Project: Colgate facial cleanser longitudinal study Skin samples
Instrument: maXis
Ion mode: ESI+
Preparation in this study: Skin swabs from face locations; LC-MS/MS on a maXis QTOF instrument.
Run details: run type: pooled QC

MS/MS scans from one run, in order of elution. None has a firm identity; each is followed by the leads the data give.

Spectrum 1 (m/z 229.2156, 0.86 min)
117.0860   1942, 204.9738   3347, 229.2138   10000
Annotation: Best ion formula, uncertain: C14H29O2+. This scan alone may not settle the call.

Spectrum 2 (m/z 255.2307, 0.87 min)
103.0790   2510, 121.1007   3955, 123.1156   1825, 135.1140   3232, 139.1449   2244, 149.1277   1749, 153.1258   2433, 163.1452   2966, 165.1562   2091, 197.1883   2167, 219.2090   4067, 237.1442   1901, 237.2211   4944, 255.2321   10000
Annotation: Losses from the precursor: H2O to 237.2211, 2 H2O to 219.2090. Formula candidates: C16H31O2+, score 0.87. Under C16H31O2+: fragments: 237.2211 C16H29O+, 219.2090 C16H27+, 197.1883 C13H25O+, 153.1258 C10H17O+, 123.1156 C9H15+, 121.1007 C9H13+. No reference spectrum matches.

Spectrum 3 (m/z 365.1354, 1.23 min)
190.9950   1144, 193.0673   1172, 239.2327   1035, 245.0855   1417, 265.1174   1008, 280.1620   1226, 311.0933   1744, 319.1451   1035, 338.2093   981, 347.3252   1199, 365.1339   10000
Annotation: Best ion formula, uncertain: C20H22NaO5+. Another ion of the same compound would help confirm this.

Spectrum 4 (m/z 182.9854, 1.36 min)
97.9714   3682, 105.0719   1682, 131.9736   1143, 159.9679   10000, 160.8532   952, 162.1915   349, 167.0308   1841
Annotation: Reads as inorganic or metal-containing ion.

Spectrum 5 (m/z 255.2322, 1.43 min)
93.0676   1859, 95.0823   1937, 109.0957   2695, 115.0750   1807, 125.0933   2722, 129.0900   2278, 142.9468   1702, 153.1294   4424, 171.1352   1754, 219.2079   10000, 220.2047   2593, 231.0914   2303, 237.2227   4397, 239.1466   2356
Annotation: Ion formula C16H31O2+; adduct and structure open. Much of the strong signal is not assigned to this ion.

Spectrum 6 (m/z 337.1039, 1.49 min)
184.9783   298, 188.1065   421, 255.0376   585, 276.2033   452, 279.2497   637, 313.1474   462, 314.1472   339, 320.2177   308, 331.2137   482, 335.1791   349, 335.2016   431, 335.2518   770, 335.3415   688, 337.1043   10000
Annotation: Best ion formula, uncertain: C18H18NaO5+. Another ion of the same compound would help confirm this.

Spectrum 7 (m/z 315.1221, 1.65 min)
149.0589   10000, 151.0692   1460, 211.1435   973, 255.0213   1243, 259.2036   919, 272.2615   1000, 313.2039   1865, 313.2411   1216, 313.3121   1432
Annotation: Best ion formula, uncertain: C18H19O5+.
Possible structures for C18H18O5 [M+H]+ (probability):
  13% Diethylene glycol dibenzoate, O=C(OCCOCCOC(=O)c1ccccc1)c1ccccc1
  87% none of these
Annotated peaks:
  149.0589 = C9H9O2+

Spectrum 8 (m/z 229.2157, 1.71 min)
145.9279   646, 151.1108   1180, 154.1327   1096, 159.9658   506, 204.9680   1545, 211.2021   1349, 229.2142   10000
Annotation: Best ion formula, uncertain: C14H29O2+. This scan alone may not settle the call.

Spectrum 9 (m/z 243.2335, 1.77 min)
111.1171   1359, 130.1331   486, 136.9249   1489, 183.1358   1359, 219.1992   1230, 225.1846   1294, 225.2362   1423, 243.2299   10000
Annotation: Best ion formula, uncertain: C15H31O2+. This scan alone may not settle the call.

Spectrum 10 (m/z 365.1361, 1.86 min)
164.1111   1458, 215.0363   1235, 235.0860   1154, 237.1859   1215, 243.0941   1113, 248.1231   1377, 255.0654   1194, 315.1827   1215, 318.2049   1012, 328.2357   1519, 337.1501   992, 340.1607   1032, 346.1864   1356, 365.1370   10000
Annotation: Best ion formula, uncertain: C20H22NaO5+. Another ion of the same compound would help confirm this. Much of the strong signal is not assigned to this ion.

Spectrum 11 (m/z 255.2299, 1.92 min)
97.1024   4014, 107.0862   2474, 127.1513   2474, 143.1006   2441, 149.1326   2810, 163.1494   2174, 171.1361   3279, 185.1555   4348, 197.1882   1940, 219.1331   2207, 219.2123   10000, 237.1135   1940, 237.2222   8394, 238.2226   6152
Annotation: C16H31O2+; most likely C16H30O2 as [M+H]+. No structure assigned.

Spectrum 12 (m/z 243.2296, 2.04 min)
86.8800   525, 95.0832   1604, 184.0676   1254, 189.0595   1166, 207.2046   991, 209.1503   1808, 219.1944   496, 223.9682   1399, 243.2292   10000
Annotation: Best ion formula, uncertain: C15H31O2+. This scan alone may not settle the call.

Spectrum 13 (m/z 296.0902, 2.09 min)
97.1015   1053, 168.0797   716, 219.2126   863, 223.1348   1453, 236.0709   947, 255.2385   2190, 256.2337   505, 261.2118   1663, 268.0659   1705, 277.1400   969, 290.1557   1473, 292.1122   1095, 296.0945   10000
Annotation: Losses from the precursor: C2H4O2 to 236.0709. Small ions: 97.1015 C7H13+. Formula: undetermined. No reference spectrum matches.

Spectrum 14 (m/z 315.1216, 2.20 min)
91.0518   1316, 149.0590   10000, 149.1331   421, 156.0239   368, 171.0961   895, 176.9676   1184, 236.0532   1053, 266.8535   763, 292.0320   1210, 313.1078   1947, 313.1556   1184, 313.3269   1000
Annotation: C18H19O5+; most likely C18H18O5 as [M+H]+. No structure assigned.
Possible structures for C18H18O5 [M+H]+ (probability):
  11% Diethylene glycol dibenzoate, O=C(OCCOCCOC(=O)c1ccccc1)c1ccccc1
  89% none of these
Annotated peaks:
  149.0590 = C9H9O2+

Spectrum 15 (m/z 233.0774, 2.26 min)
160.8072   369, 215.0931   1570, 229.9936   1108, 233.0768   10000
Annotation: Best ion formula, uncertain: C11H14NaO4+. Another ion of the same compound would help confirm this.

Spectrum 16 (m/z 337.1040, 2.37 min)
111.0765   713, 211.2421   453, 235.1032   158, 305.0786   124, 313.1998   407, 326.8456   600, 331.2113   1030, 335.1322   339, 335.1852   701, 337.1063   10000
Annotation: Ion formula C18H18NaO5+; adduct and structure open. Another ion of the same compound would help confirm this.

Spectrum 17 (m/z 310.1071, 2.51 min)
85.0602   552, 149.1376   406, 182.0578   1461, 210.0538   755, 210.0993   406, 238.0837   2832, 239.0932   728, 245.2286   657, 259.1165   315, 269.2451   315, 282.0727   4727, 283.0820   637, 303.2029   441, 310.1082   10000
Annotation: Best ion formula, uncertain: C18H16NO4+. This scan alone may not settle the call.

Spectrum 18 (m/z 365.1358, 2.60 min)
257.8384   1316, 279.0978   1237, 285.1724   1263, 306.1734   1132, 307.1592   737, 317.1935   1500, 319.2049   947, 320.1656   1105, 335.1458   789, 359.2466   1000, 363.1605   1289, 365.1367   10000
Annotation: Best ion formula, uncertain: C20H22NaO5+. Another ion of the same compound would help confirm this.

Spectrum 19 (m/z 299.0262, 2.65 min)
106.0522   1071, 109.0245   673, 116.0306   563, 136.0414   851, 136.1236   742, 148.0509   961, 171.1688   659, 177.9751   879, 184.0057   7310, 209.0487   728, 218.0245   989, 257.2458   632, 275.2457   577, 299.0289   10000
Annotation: C10H11N4O3S2+; most likely C10H10N4O3S2 as [M+H]+. No structure assigned.
Annotated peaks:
  148.0509 = C7H6N3O+
  184.0057 = C7H6NO3S+
  209.0487 = C8H9N4OS+
  299.0289 = C10H11N4O3S2+ precursor

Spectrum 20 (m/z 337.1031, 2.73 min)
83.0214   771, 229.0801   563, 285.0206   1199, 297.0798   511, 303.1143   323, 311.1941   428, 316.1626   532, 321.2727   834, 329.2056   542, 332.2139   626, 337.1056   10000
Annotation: Best ion formula, uncertain: C18H18NaO5+. Another ion of the same compound would help confirm this.

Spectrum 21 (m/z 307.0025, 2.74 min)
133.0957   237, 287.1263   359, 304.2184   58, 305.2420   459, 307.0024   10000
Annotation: Best ion formula, uncertain: C10H9ClN4NaO2S+. Another ion of the same compound would help confirm this.

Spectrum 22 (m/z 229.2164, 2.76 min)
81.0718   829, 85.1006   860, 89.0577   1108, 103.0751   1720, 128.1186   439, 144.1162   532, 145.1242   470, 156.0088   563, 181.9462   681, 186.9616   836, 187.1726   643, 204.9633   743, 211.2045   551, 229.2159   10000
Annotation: C14H29O2+; most likely C14H28O2 as [M+H]+. No structure assigned.

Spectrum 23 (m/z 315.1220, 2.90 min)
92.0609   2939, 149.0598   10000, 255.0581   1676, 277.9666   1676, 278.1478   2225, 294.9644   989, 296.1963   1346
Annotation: Best ion formula, uncertain: C18H19O5+.
Possible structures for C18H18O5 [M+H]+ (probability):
  14% Diethylene glycol dibenzoate, O=C(OCCOCCOC(=O)c1ccccc1)c1ccccc1
  86% none of these
Annotated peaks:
  149.0598 = C9H9O2+

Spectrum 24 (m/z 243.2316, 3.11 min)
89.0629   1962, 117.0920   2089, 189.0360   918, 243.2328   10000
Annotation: C15H31O2+; most likely C15H30O2 as [M+H]+. No structure assigned.

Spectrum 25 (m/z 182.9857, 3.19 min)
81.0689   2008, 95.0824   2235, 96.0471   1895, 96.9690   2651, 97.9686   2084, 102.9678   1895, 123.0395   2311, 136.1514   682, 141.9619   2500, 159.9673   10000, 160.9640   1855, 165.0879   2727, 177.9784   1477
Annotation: Reads as inorganic or metal-containing ion. This scan alone may not settle the call.

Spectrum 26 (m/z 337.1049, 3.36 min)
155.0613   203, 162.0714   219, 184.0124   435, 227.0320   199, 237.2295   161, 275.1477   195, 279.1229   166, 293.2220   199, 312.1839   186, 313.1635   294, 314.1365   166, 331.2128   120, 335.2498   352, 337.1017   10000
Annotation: Best ion formula, uncertain: C18H18NaO5+. Another ion of the same compound would help confirm this.

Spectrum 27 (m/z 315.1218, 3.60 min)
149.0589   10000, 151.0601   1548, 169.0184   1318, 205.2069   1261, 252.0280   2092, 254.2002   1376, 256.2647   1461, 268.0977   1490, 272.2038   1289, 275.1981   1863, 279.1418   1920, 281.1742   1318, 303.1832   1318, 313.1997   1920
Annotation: Best ion formula, uncertain: C18H19O5+. Much of the strong signal is not assigned to this ion.

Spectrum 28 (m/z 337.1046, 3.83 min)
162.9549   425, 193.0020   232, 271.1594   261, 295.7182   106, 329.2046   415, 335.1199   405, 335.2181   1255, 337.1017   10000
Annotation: Best ion formula, uncertain: C18H18NaO5+. Another ion of the same compound would help confirm this.

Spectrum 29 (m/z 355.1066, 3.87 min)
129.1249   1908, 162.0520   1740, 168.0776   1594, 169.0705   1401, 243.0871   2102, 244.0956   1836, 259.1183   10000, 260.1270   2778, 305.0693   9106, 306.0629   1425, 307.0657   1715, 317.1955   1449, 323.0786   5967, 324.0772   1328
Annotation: C14H19N4O5S+; most likely C14H18N4O5S as [M+H]+. No structure assigned. This scan alone may not settle the call.
Annotated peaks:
  169.0705 = C6H9N4O2+
  243.0871 = C12H11N4O2+
  259.1183 = C13H15N4O2+
  305.0693 = C13H13N4O3S+
  323.0786 = C13H15N4O4S+
